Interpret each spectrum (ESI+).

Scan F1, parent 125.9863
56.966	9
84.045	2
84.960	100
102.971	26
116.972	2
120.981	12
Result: Probably not a sample metabolite as such: calcium adduct ion, CaC3H4NO2+. Observed at 6.0 min.

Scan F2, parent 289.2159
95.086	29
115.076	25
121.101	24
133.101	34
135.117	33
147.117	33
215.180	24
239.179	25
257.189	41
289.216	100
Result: Composition C19H29O2+; not identified further. Observed at 6.0 min.

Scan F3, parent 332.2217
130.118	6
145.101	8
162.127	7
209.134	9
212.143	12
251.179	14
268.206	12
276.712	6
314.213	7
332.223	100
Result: Best ion formula, uncertain: C20H30NO3+. Observed at 6.2 min.

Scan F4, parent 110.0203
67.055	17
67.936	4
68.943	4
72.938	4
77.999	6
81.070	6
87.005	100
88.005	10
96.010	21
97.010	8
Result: Probably not a sample metabolite as such: magnesium adduct ion, MgC2H4N3O+. This scan alone may not settle the call. Observed at 6.0 min.

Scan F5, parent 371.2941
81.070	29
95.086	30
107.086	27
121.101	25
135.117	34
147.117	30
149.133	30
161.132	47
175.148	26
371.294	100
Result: [M+H-2H2O]+ of C25H42O4; probably Methyl Deoxycholate, COC(=O)CCC(C)C1CCC2C3CCC4CC(O)CCC4(C)C3CC(O)C12C or a near isomer. Class: Steroids and steroid derivatives. Observed at 6.0 min.
Structure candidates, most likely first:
- Methyl Deoxycholate, COC(=O)CCC(C)C1CCC2C3CCC4CC(O)CCC4(C)C3CC(O)C12C as [M+H-2H2O]+ (0.25)
- COC(=O)CCC(C)C1CCC2C3C(O)CC4CC(O)CCC4(C)C3CCC12C as [M+H-2H2O]+ (0.06)
- COC(=O)CCC(C)C1CCC2C3CCC4C=CCCC4(C)C3CC(O)C12C as [M+H-H2O]+ (0.05)
- COC(=O)CCC(C)C1CCC2C3CCC4CC(O)CCC4(C)C3C(O)CC12C as [M+H-2H2O]+ (0.05)
- CC(CCC(=O)O)C1(C)CCC2C3C(O)CC4CC(O)CCC4(C)C3CCC21C as [M+H-2H2O]+ (0.03)
- something else (0.56)

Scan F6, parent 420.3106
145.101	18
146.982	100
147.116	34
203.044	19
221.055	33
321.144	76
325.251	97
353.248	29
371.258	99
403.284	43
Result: Ion C25H42NO4+, likely [M+NH4]+ of C25H38O4; structure open. Observed at 6.5 min.

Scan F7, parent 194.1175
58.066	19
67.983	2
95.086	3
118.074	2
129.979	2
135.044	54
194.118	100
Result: Fragments: 135.044 C8H7O2+, 95.086 C7H11+, 58.066 C3H8N+. [M]+ of C11H16NO2; best candidate, uncertain: (4-carboxyphenyl)methyl-trimethylazanium, C[N+](C)(C)Cc1ccc(C(=O)O)cc1. Observed at 6.4 min.
Structure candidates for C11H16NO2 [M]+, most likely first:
- (4-carboxyphenyl)methyl-trimethylazanium, C[N+](C)(C)Cc1ccc(C(=O)O)cc1 (0.58)
- (3-carboxyphenyl)methyl-trimethylazanium, C[N+](C)(C)Cc1cccc(C(=O)O)c1 (0.06)
- something else (0.36)

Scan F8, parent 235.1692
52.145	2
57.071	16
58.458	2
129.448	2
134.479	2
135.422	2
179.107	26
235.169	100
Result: [M+H]+ of C15H22O2, probably 3,5-Ditert-butyl-4-hydroxybenzaldehyde, CC(C)(C)c1cc(C=O)cc(C(C)(C)C)c1O. Observed at 6.3 min.
Structure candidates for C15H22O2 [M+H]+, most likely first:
- 3,5-Ditert-butyl-4-hydroxybenzaldehyde, CC(C)(C)c1cc(C=O)cc(C(C)(C)C)c1O (0.88)
- 3,5-Di-tert-butylsalicylaldehyde, CC(C)(C)c1cc(C=O)c(O)c(C(C)(C)C)c1 (0.06)
- something else (0.06)

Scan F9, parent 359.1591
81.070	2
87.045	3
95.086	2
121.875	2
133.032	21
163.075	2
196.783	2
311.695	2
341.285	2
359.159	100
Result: By mass alone: 95.086 C7H11+, 87.045 C4H7O2+, 81.070 C6H9+. Observed at 6.1 min.

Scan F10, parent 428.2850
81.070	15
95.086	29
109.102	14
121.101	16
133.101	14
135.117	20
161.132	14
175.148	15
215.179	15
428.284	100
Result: Best ion formula, uncertain: C25H40NaO4+. The selected precursor is its M+1 isotope peak. Observed at 6.5 min.

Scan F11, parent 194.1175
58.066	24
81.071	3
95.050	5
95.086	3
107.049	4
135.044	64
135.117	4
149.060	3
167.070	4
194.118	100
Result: [M]+ of C11H16NO2; best candidate, uncertain: (4-carboxyphenyl)methyl-trimethylazanium, C[N+](C)(C)Cc1ccc(C(=O)O)cc1. Observed at 5.9 min.
Structure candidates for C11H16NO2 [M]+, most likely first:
- (4-carboxyphenyl)methyl-trimethylazanium, C[N+](C)(C)Cc1ccc(C(=O)O)cc1 (0.56)
- (3-carboxyphenyl)methyl-trimethylazanium, C[N+](C)(C)Cc1cccc(C(=O)O)c1 (0.06)
- something else (0.38)

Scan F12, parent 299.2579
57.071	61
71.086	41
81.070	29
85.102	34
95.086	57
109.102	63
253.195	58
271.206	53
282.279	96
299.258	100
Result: Peaks explained: 109.102 C8H13+, 95.086 C7H11+, 57.071 C4H9+. Composition C18H35O3+; not identified further. Class: Glycerolipids. Observed at 6.1 min.

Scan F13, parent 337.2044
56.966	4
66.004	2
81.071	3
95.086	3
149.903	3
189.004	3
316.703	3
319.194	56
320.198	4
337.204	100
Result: Candidate ion formulas, none certain: C19H30ClN2O+ 0.24. Neutral losses: H2O to 319.194. By mass alone: 95.086 C7H11+. Observed at 6.5 min.

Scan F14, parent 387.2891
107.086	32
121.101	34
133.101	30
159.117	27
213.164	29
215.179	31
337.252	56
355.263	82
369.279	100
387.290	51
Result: Fragment formulas: 369.279 C25H37O2+, 355.263 C24H35O2+. Tentatively Cholic Acid, Methyl Ester, COC(=O)CCC(C)C1CCC2C3C(O)CC4CC(O)CCC4(C)C3CC(O)C12C or a related isomer (C25H42O5, [M+H-2H2O]+). Class: Steroids and steroid derivatives. Observed at 6.4 min.

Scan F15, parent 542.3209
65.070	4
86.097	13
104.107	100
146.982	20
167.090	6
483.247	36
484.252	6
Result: Ion C26H50NNaO7P+, likely [M+Na]+ of C26H50NO7P; structure open. Observed at 6.0 min.

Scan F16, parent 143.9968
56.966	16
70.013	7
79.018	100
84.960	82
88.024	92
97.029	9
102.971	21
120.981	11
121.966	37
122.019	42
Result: By mass alone: 97.029 C5H5O2+, 79.018 C5H3O+. Observed at 6.2 min.

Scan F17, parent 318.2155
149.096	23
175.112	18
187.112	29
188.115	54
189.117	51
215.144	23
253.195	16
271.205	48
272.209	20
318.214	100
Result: By mass alone: 149.096 C10H13O+. Observed at 6.1 min.

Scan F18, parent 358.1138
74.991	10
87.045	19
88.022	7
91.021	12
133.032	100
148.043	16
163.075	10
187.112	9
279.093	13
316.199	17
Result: Fragment formulas: 148.043 C5H10NO2S+, 133.032 C5H9O2S+, 91.021 C3H7OS+, 87.045 C4H7O2+. Best ion formula, uncertain: C16H24NO4S2+. Observed at 6.1 min.

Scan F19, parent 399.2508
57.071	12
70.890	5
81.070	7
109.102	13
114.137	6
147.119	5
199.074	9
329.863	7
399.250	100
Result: Peaks explained: 199.074 C6H16O5P+, 109.102 C8H13+, 81.070 C6H9+, 57.071 C4H9+. [M+H]+ of C18H39O7P; best candidate, uncertain: Tri(butoxyethyl)phosphate, CCCCOCCOP(=O)(OCCOCCCC)OCCOCCCC. Observed at 6.5 min.
Structure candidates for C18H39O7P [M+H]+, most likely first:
- Tri(butoxyethyl)phosphate, CCCCOCCOP(=O)(OCCOCCCC)OCCOCCCC (0.55)
- something else (0.45)

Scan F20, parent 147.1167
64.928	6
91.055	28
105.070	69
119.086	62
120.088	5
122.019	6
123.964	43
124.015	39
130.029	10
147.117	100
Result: Best ion formula, uncertain: C11H15+. Observed at 6.5 min.

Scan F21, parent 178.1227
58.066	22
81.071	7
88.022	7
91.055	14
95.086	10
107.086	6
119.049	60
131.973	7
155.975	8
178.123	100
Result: Ion C11H16NO+, likely [M]+ of C11H16NO; structure open. Observed at 6.3 min.
Structure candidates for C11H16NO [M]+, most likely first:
- (2-formylphenyl)methyl-trimethylazanium, C[N+](C)(C)Cc1ccccc1C=O (0.35)
- trimethyl(phenacyl)azanium, C[N+](C)(C)CC(=O)c1ccccc1 (0.14)
- (3-formylphenyl)methyl-trimethylazanium, C[N+](C)(C)Cc1cccc(C=O)c1 (0.12)
- (4-formylphenyl)methyl-trimethylazanium, C[N+](C)(C)Cc1ccc(C=O)cc1 (0.10)
- something else (0.29)

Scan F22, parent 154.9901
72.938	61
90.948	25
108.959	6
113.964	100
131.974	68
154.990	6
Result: Likely inorganic or metal-containing ion. Observed at 6.0 min.

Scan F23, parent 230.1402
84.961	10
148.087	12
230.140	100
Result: Ion C12H16N5+, likely [M+H]+ of C12H15N5; structure open. This scan alone may not settle the call. Observed at 6.3 min.
Structure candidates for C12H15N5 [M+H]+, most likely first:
- Cc1cc(Nc2cc(C)nc(C)n2)nc(C)n1 (0.44)
- Cc1cc(Nc2nc(C)cc(C)n2)nc(C)n1 (in silico) (0.03)
- something else (0.53)

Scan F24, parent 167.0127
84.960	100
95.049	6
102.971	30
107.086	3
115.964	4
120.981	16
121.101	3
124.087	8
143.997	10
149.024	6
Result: Likely inorganic or metal-containing ion. Observed at 6.3 min.

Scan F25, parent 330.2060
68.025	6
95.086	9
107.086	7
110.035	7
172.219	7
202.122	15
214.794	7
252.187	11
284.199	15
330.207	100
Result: Fragments: 202.122 C13H16NO+, 107.086 C8H11+, 95.086 C7H11+. Ion C20H28NO3+, likely [M+H]+ of C20H27NO3; structure open. Observed at 5.9 min.
Structure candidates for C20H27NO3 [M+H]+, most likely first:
- Trilostane, CC12CCC3C(CCC45OC4C(O)=C(C#N)CC35C)C1CCC2O (0.33)
- CCCCc1ccc(NC(=O)C2CC(C)=C(C)CC2C(=O)O)cc1 (0.08)
- something else (0.59)

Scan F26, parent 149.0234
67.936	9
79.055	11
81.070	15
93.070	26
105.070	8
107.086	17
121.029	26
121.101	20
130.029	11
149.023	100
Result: Best ion formula, uncertain: C8H5O3+. Observed at 6.2 min.

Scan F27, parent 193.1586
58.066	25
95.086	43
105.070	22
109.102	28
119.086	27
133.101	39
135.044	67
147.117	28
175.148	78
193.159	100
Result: Ion C13H21O+, likely [M+H]+ of C13H20O; structure open. Observed at 6.5 min.

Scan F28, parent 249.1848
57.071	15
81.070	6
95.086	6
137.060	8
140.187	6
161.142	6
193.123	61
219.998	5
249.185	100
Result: Fragments: 193.123 C12H17O2+, 137.060 C8H9O2+, 95.086 C7H11+, 81.070 C6H9+, 57.071 C4H9+. [M+H]+ of C16H24O2, probably 3',5'-Bis(tert-butyl)-4'-hydroxyacetophenone, CC(=O)c1cc(C(C)(C)C)c(O)c(C(C)(C)C)c1. Observed at 6.3 min.
Structure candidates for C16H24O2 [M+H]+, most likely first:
- 3',5'-Bis(tert-butyl)-4'-hydroxyacetophenone, CC(=O)c1cc(C(C)(C)C)c(O)c(C(C)(C)C)c1 (0.74)
- 1-(3,5-ditert-butyl-2-hydroxyphenyl)ethanone, CC(=O)c1cc(C(C)(C)C)cc(C(C)(C)C)c1O (0.03)
- 7-tert-butyl-2,2,8-trimethyl-3,4-dihydrochromen-6-ol, Cc1c2c(cc(O)c1C(C)(C)C)CCC(C)(C)O2 (0.03)
- something else (0.20)

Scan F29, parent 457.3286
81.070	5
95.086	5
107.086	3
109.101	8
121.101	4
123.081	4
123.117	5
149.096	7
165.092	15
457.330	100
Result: Candidate ion formulas, none certain: C27H46NaO4+ 0.13. By mass alone: 165.092 C10H13O2+, 149.096 C10H13O+, 109.101 C8H13+. Observed at 6.1 min.

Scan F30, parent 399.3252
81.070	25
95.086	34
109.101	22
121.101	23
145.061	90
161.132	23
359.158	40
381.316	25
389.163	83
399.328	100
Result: Composition C27H43O2+; not identified further. Class: Steroids and steroid derivatives. Observed at 6.0 min.
Structure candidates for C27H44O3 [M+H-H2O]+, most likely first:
- 3-hydroxy-5-cholestenoic acid, CC(CCCC(C)C1CCC2C3CC=C4CC(O)CCC4(C)C3CCC12C)C(=O)O (0.11)
- something else (0.89)

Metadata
Organism: Rattus norvegicus
MS platform: Q Exactive
Study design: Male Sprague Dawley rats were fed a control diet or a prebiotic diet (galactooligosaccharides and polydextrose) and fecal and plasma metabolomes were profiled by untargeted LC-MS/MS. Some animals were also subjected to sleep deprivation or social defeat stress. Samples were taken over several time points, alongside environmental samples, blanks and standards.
Extract: methanol-water methanol-water (1:1)
Method: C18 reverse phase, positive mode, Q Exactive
Strain: Sprague Dawley
Treatment: control diet
Time: time point 2
Latitude and longitude as deposited: 42.06 N, 87.67 W
Material: feces
Title: ONR Primary - Stool and Plasma
